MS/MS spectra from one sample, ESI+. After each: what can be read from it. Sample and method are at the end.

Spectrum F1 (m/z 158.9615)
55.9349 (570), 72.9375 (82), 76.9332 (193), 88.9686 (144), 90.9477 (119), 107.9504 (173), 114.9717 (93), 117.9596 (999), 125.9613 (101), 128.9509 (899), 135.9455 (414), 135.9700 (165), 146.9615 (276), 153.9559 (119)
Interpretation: Reads as inorganic or metal-containing ion. Confidence 0.80. RT = 375 s

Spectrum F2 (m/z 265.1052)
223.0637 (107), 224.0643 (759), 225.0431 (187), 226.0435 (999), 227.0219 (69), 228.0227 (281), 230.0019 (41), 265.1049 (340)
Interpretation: Tentative composition C12H18NaO5+. This ion alone may not settle the call. Much of the strong signal is not assigned to this ion. RT = 377 s

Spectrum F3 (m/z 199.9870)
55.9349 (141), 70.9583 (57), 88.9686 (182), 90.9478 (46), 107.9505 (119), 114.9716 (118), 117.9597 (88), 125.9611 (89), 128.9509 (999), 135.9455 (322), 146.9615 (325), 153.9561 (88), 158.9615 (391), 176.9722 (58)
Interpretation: Reads as inorganic or metal-containing ion. Confidence 0.80. RT = 377 s

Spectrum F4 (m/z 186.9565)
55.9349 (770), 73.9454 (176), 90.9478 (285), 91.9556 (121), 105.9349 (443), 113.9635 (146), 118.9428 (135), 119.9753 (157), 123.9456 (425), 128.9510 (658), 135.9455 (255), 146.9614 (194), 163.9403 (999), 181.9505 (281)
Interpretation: Reads as inorganic or metal-containing ion. Confidence 0.80. RT = 379 s

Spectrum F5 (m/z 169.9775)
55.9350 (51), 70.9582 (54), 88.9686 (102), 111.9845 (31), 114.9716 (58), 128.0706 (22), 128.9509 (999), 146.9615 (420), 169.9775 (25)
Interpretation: Reads as inorganic or metal-containing ion. Confidence 0.80. RT = 379 s

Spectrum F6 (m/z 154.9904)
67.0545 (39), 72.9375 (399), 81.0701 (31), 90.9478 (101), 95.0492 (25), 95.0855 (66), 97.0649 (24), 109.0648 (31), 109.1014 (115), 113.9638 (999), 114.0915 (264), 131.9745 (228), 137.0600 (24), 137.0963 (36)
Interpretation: Probably not a sample metabolite as such: iron adduct ion, FeC4H7N2O+. Confidence 0.96. RT = 379 s

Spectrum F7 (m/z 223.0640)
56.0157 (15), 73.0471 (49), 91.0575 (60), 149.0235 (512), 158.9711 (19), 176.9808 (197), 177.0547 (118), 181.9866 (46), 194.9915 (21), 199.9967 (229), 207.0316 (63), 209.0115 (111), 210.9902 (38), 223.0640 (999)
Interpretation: Reads as inorganic or metal-containing ion. This scan alone may not settle the call. Confidence 0.78. RT = 379 s

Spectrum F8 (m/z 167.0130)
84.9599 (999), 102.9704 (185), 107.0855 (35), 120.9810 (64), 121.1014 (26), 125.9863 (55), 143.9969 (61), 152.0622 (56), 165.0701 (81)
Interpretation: Reads as inorganic or metal-containing ion. Confidence 0.80. RT = 381 s

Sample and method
Species: Mus musculus
Acquired on: Q Exactive
Study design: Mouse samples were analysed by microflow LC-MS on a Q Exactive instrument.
Preparation in this study: Microflow LC on a Q Exactive.
Method: microflow LC, Q Exactive
Project: 07192021 samples QE data
